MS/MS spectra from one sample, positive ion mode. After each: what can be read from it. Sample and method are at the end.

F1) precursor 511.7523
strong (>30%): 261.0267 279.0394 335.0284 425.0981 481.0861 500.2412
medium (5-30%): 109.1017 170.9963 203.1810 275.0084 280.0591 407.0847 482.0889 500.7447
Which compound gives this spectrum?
Fragments with one fitting formula: 109.1017 C8H13+. RT = 317 s

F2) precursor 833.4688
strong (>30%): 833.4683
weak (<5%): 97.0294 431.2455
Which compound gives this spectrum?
Composition C43H70NaO14+; not identified further. This ion alone may not settle the call. RT = 324 s

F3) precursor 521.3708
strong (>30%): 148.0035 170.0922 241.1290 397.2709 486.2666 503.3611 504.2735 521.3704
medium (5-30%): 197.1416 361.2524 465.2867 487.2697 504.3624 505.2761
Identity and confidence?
C28H49N4O5+; most likely C28H48N4O5 as [M+H]+. No structure assigned. RT = 299 s

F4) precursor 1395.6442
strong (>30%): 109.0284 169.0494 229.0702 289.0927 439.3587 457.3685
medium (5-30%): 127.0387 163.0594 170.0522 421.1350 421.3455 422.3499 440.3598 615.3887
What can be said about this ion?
Fragments with one fitting formula: 127.0387 C6H7O3+, 109.0284 C6H5O2+. RT = 276 s

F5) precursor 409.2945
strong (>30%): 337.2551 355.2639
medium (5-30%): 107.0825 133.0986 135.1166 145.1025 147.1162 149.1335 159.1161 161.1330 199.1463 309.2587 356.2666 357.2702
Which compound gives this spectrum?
Composition C24H41O5+; not identified further. RT = 319 s

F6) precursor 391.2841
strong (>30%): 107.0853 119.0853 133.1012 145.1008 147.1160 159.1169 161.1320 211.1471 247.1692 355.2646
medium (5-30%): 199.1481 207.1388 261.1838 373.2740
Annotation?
C24H39O4+; most likely C24H38O4 as [M+H]+. No structure assigned. Class: Steroids and steroid derivatives. Estimated probability 0.77. RT = 279 s.
Annotated peaks: 107.0853 = C8H11+; 119.0853 = C9H11+; 133.1012 = C10H13+; 145.1008 = C11H13+; 147.1160 = C11H15+; 159.1169 = C12H15+; 161.1320 = C12H17+; 199.1481 = C15H19+ (C9H20O4 lost); 211.1471 = C16H19+ (C8H20O4 lost); 247.1692 = C16H23O2+ (C8H16O2 lost); 261.1838 = C17H25O2+ (C7H14O2 lost); 373.2740 = C24H37O3+ (H2O lost)
Possible structures (probability): CC(CCC(=O)O)C1CCC2C3CC(=O)C4CC(O)CCC4(C)C3CCC12C as [M+H]+, p=0.16; 3beta,7beta-Dihydroxychol-5-en-24-oic Acid, CC(CCC(=O)O)C1CCC2C3C(O)C=C4CC(O)CCC4(C)C3CCC12C as [M+H]+, p=0.06; Muricholic acid, CC(CCC(=O)O)C1CCC2C3C(O)C(O)C4CC(O)CCC4(C)C3CCC12C as [M+H-H2O]+, p=0.04; 12alpha-hydroxy-3-oxo-5beta-cholan-24-oate, CC(CCC(=O)O)C1CCC2C3CCC4CC(=O)CCC4(C)C3CC(O)C12C as [M+H]+, p=0.04; something else, p=0.70

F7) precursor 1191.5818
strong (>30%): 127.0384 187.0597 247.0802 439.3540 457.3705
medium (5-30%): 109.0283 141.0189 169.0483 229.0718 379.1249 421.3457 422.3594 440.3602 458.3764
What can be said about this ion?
Composition C57H91O26+; not identified further. This scan alone may not settle the call. Estimated probability 0.90. RT = 265 s.
Annotated peaks: 109.0283 = C6H5O2+; 127.0384 = C6H7O3+; 141.0189 = C6H5O4+; 169.0483 = C8H9O4+; 187.0597 = C8H11O5+; 247.0802 = C10H15O7+; 421.3457 = C30H45O+

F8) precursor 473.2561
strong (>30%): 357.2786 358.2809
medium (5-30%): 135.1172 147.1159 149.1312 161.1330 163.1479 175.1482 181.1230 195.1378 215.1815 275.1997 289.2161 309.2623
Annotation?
Composition C24H41O7S+; not identified further. Much of the strong signal is not assigned to this ion. RT = 312 s

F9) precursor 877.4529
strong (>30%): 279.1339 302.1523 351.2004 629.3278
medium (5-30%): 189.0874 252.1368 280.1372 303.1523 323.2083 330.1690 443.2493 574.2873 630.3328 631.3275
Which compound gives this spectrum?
Unassigned. RT = 238 s

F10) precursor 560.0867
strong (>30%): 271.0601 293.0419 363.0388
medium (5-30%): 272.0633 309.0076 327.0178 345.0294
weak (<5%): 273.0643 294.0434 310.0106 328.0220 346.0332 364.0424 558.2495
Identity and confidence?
Unknown. RT = 262 s

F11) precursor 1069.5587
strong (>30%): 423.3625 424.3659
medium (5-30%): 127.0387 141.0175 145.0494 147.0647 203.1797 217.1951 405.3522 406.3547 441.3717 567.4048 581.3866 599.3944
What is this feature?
[M+H]+ of C54H84O21; probably Soyasaponin bg, CC1=C(O)C(=O)CC(OC2CC(C)(C)CC3C4=CCC5C6(C)CCC(OC7OC(C(=O)O)C(O)C(O)C7OC7OC(CO)C(O)C(O)C7OC7OC(C)C(O)C(O)C7O)C(C)(CO)C6CCC5(C)C4(C)CCC23C)O1 or a near isomer. Estimated probability 0.72. RT = 335 s.
Annotated peaks: 127.0387 = C6H7O3+; 141.0175 = C6H5O4+; 145.0494 = C6H9O4+; 147.0647 = C6H11O4+; 203.1797 = C15H23+; 217.1951 = C16H25+; 405.3522 = C30H45+; 423.3625 = C30H47O+; 441.3717 = C30H49O2+; 599.3944 = C36H55O7+
Possible structures for C54H84O21 [M+H]+ (probability): Soyasaponin bg, CC1=C(O)C(=O)CC(OC2CC(C)(C)CC3C4=CCC5C6(C)CCC(OC7OC(C(=O)O)C(O)C(O)C7OC7OC(CO)C(O)C(O)C7OC7OC(C)C(O)C(O)C7O)C(C)(CO)C6CCC5(C)C4(C)CCC23C)O1, p=0.72; something else, p=0.28

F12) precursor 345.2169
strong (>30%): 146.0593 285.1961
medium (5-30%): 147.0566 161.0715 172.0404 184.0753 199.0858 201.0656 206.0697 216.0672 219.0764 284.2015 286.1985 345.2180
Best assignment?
C20H29N2O3+; most likely C20H28N2O3 as [M+H]+. No structure assigned. Estimated probability 0.85. RT = 320 s.
Annotated peaks: 146.0593 = C9H8NO+ (C11H21NO2 lost); 161.0715 = C9H9N2O+ (C11H20O2 lost); 184.0753 = C12H10NO+ (C8H19NO2 lost); 199.0858 = C12H11N2O+ (C8H18O2 lost); 201.0656 = C11H9N2O2+ (C9H20O lost); 219.0764 = C11H11N2O3+ (C9H18 lost); 284.2015 = C19H26NO+ (CH3NO2 lost); 285.1961 = C18H25N2O+ (C2H4O2 lost); 345.2180 = precursor

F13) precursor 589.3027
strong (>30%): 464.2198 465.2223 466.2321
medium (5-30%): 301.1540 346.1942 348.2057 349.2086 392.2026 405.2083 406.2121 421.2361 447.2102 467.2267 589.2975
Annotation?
C33H41N4O6+; most likely C33H40N4O6 as [M+H]+. No structure assigned. Class: Tetrapyrroles and derivatives. Estimated probability 0.86. RT = 276 s.
Annotated peaks: 301.1540 = C17H21N2O3+; 348.2057 = C22H26N3O+; 406.2121 = C24H28N3O3+ (C9H13NO3 lost); 464.2198 = C31H30NO3+ (C2H11N3O3 lost); 466.2321 = C26H32N3O5+ (C7H9NO lost); 589.2975 = precursor
Possible structures for C33H40N4O6 [M+H]+ (probability): CC=C1C(=CC2=NC(=Cc3[nH]c(CC4NC(=O)C(CC)=C4C)c(C)c3CCC(=O)O)C(CCC(=O)O)=C2C)NC(=O)C1C (in silico), p=0.13; something else, p=0.87

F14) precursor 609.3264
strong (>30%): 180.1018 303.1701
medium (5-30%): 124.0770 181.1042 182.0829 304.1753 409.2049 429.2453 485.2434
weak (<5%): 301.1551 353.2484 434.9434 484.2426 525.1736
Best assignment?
C33H45N4O7+; most likely C33H44N4O7 as [M+H]+. No structure assigned. Class: Tetrapyrroles and derivatives. Estimated probability 0.86. RT = 267 s.
Annotated peaks: 180.1018 = C10H14NO2+; 301.1551 = C17H21N2O3+; 303.1701 = C17H23N2O3+; 353.2484 = C24H33O2+; 484.2426 = C26H34N3O6+ (C7H11NO lost); 485.2434 = C30H33N2O4+ (C3H12N2O3 lost)
Possible structures for C33H44N4O7 [M+H]+ (probability): CCC1=C(C)C(Cc2[nH]c(Cc3[nH]c(CC4NC(=O)C(C)=C4CCO)c(C)c3CCC(=O)O)c(CCC(=O)O)c2C)NC1=O, p=0.30; CC=C1C(=O)NC(Cc2[nH]c(Cc3[nH]c(=CC4NC(=O)C(C)C4CC)c(=CO)c3CCC(=O)O)c(CCC(=O)O)c2C)C1C, p=0.04; CCC1C(=O)NC(Cc2[nH]c(Cc3[nH]c(C=C4NC(=O)C(C)C4CC)c(C)c3CCC(=O)O)c(CCC(=O)O)c2C)C1=CO, p=0.04; something else, p=0.62

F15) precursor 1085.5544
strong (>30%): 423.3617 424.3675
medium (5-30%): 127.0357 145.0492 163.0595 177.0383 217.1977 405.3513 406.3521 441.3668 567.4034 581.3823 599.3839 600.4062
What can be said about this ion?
[M+H]+ of C54H84O22; a weak lead is CC1=C(O)C(=O)CC(OC2CC(C)(C)CC3C4=CCC5C6(C)CCC(OC7OC(C(=O)O)C(O)C(O)C7OC7OC(CO)C(O)C(O)C7OC7OC(CO)C(O)C(O)C7O)C(C)(CO)C6CCC5(C)C4(C)CCC23C)O1 or something close to it. Class: Prenol lipids. Estimated probability 0.69. RT = 331 s.
Annotated peaks: 145.0492 = C6H9O4+; 163.0595 = C6H11O5+; 177.0383 = C6H9O6+; 405.3513 = C30H45+; 423.3617 = C30H47O+
Possible structures for C54H84O22 [M+H]+ (probability): CC1=C(O)C(=O)CC(OC2CC(C)(C)CC3C4=CCC5C6(C)CCC(OC7OC(C(=O)O)C(O)C(O)C7OC7OC(CO)C(O)C(O)C7OC7OC(CO)C(O)C(O)C7O)C(C)(CO)C6CCC5(C)C4(C)CCC23C)O1, p=0.69; CC1=C(O)C(=O)CC(OC23CCC(C)(C)CC2C2=CCC4C5(C)CCC(OC6OC(C(=O)O)C(O)C(O)C6OC6OC(CO)C(O)C(O)C6OC6OC(CO)C(O)C(O)C6O)C(C)(CO)C5CCC4(C)C2(C)CC3C)O1, p=0.07; something else, p=0.24

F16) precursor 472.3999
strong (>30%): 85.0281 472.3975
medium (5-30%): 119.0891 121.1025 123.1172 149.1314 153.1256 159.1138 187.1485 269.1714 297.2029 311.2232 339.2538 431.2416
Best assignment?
Best ion formula, uncertain: C27H54NO5+. RT = 354 s

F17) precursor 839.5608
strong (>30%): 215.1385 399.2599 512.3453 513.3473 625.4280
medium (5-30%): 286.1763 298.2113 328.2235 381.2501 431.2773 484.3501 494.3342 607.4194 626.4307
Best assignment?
Best ion formula, uncertain: C48H80NaO10+. This scan alone may not settle the call. Estimated probability 0.68. RT = 256 s.
Annotated peaks: 399.2599 = C18H39O9+; 484.3501 = C29H49NaO4+•; 494.3342 = C30H47NaO4+•; 512.3453 = C30H49NaO5+•
Possible structures for C24H40O5 [2M+Na]+ (probability): cholic acid, CC(CCC(=O)O)C1CCC2C3C(O)CC4CC(O)CCC4(C)C3CC(O)C12C, p=0.13; 3a,4b,12a-Trihydroxy-5b-cholanoic acid, CC(CCC(=O)O)C1CCC2C3CCC4C(O)C(O)CCC4(C)C3CC(O)C12C, p=0.03; something else, p=0.84

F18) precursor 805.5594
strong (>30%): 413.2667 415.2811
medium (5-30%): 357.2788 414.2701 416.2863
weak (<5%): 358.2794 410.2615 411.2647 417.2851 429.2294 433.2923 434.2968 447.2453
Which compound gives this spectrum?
[M+Na]+ of C48H78O8; a weak lead is CC(CCC(=O)O)C1CCC2C3C(O)CC4CC(OC(=O)CCC(C)C5CCC6C7C(O)CC8CC(O)CCC8(C)C7CC(O)C56C)CCC4(C)C3CCC12C or something close to it. This ion alone may not settle the call. Estimated probability 0.51. RT = 362 s.
Annotated peaks: 357.2788 = C24H37O2+; 415.2811 = C24H40NaO4+

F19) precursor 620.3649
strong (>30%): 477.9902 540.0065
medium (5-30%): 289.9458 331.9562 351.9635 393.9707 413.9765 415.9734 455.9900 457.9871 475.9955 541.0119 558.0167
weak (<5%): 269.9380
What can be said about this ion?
Composition C31H50N5O8+; not identified further. This scan alone may not settle the call. Much of the strong signal is not assigned to this ion. RT = 251 s

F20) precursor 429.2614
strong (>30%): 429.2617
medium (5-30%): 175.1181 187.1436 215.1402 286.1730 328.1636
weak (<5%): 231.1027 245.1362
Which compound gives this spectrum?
Likely 3-alpha-7-beta-12-keto, CC(CCC(=O)O)C1CCC2C3C(O)CC4CC(O)CCC4(C)C3CC(=O)C12C (C24H38O5, [M+Na]+). Class: Steroids and steroid derivatives. This ion alone may not settle the call. Estimated probability 0.75. RT = 254 s.
Annotated peaks: 215.1402 = C13H20NaO+; 245.1362 = C10H22NaO5+ (C14H16 lost); 328.1636 = C18H25NaO4+•; 429.2617 = precursor

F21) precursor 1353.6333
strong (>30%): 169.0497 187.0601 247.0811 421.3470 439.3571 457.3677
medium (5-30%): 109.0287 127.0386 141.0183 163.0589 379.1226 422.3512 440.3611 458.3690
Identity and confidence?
C63H101O31+; most likely C63H100O31 as [M+H]+. No structure assigned. Class: Organooxygen compounds. Estimated probability 0.89. RT = 258 s.
Annotated peaks: 109.0287 = C6H5O2+; 127.0386 = C6H7O3+; 141.0183 = C6H5O4+; 163.0589 = C6H11O5+; 169.0497 = C8H9O4+; 187.0601 = C8H11O5+; 247.0811 = C10H15O7+; 379.1226 = C15H23O11+; 421.3470 = C30H45O+; 439.3571 = C30H47O2+; 457.3677 = C30H49O3+
Possible structures for C63H100O31 [M+H]+ (probability): CC(=O)OCC1OC(OC2C(O)COC(OC3C(O)C(C)(C)CC4C5=CCC6C7(C)CCC(OC8OC(C(=O)O)C(O)C(O)C8OC8OC(CO)C(O)C(O)C8OC8OC(CO)C(O)C(O)C8O)C(C)(CO)C7CCC6(C)C5(C)CCC43C)C2O)C(O)C(O)C1OC(C)=O (in silico), p=0.07; CC(=O)OCC1OC(OC2C(O)COC(OC3C(O)C(C)(C)CC4C5=CCC6C7(C)CCC(OC8OC(C(=O)O)C(O)C(O)C8OC8OC(CO)C(O)C(O)C8OC8OC(CO)C(O)C(O)C8O)C(C)(CO)C7CCC6(C)C5(C)CCC43C)C2O)C(O)C(OC(C)=O)C1O (in silico), p=0.05; something else, p=0.88

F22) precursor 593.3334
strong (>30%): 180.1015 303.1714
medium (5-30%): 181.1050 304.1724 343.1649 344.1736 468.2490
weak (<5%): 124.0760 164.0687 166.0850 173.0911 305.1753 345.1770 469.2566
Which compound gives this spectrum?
[M+H]+ of C33H44N4O6; best candidate, uncertain: Urobilinogen, CCC1=C(C)C(Cc2[nH]c(Cc3[nH]c(CC4NC(=O)C(C)=C4CC)c(C)c3CCC(=O)O)c(CCC(=O)O)c2C)NC1=O. Class: Tetrapyrroles and derivatives. Estimated probability 0.65. RT = 322 s.
Annotated peaks: 124.0760 = C7H10NO+; 180.1015 = C10H14NO2+; 303.1714 = C20H21N3+•; 343.1649 = C19H23N2O4+; 344.1736 = C22H22N3O+; 468.2490 = C26H34N3O5+ (C7H11NO lost)
Possible structures for C33H44N4O6 [M+H]+ (probability): Urobilinogen, CCC1=C(C)C(Cc2[nH]c(Cc3[nH]c(CC4NC(=O)C(C)=C4CC)c(C)c3CCC(=O)O)c(CCC(=O)O)c2C)NC1=O, p=0.65; CCC1=C(C)C(Cc2[nH]c(Cc3[nH]c(CC4NC(=O)C(CC)=C4C)c(C)c3CCC(=O)O)c(CCC(=O)O)c2C)NC1=O, p=0.06; something else, p=0.29

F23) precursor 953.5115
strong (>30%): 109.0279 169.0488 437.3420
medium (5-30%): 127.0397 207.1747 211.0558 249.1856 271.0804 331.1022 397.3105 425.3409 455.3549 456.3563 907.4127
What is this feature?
Best ion formula, uncertain: C49H77O18+. Estimated probability 0.85. RT = 349 s.
Annotated peaks: 109.0279 = C6H5O2+; 127.0397 = C6H7O3+; 169.0488 = C8H9O4+; 207.1747 = C14H23O+; 249.1856 = C16H25O2+; 271.0804 = C12H15O7+; 331.1022 = C14H19O9+; 397.3105 = C27H41O2+; 425.3409 = C29H45O2+; 437.3420 = C30H45O2+

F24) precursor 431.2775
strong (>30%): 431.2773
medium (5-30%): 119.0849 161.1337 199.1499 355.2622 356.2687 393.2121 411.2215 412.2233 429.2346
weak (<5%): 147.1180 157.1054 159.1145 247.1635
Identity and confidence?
Best ion formula, uncertain: C24H40NaO5+. RT = 273 s

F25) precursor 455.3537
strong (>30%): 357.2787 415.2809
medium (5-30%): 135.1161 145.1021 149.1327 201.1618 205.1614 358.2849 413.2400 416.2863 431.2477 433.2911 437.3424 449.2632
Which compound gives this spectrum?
Fragments with one fitting formula: 149.1327 C11H17+, 135.1161 C10H15+. RT = 357 s

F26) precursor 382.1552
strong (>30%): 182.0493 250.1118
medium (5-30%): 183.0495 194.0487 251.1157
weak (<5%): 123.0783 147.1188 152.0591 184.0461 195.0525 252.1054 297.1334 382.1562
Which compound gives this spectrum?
Likely CSc1nc(NCC=C(C)C)c2ncn(C3OC(CO)C(O)C3O)c2n1 (C16H23N5O4S, [M+H]+). Class: Purine nucleosides. Estimated probability 0.74. RT = 271 s.
Annotated peaks: 182.0493 = C6H8N5S+; 250.1118 = C11H16N5S+ (C5H8O4 lost); 382.1562 = precursor
Possible structures for C16H23N5O4S [M+H]+ (probability): CSc1nc(NCC=C(C)C)c2ncn(C3OC(CO)C(O)C3O)c2n1, p=0.74; something else, p=0.26

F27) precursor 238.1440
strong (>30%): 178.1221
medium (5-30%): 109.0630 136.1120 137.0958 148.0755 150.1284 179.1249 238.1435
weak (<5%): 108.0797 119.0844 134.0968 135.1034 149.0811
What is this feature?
C13H20NO3+; most likely C13H19NO3 as [M+H]+. No structure assigned. Estimated probability 0.86. RT = 295 s.
Annotated peaks: 136.1120 = C9H14N+ (C4H6O3 lost); 137.0958 = C9H13O+ (C4H7NO2 lost); 148.0755 = C9H10NO+ (C4H10O2 lost); 150.1284 = C10H16N+ (C3H4O3 lost); 178.1221 = C11H16NO+ (C2H4O2 lost); 238.1435 = precursor

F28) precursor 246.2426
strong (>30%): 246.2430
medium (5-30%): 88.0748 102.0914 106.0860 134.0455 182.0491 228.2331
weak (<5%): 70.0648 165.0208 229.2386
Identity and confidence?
Composition C14H32NO2+; not identified further. RT = 268 s

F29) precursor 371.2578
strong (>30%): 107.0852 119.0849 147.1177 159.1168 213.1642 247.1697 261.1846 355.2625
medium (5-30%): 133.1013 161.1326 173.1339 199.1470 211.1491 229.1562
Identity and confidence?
Composition C24H35O3+; not identified further. Class: Steroids and steroid derivatives. Estimated probability 1.00. RT = 278 s.
Annotated peaks: 107.0852 = C8H11+; 119.0849 = C9H11+; 133.1013 = C10H13+; 159.1168 = C12H15+; 161.1326 = C12H17+; 199.1470 = C15H19+ (C9H16O3 lost); 213.1642 = C16H21+ (C8H14O3 lost); 247.1697 = C16H23O2+ (C8H12O lost); 261.1846 = C17H25O2+ (C7H10O lost)

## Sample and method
Sample origin: Acinonyx jubatus
MS platform: maXis
Treatment: pre-transition diet
Health: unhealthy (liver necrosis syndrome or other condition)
Material: feces
Study: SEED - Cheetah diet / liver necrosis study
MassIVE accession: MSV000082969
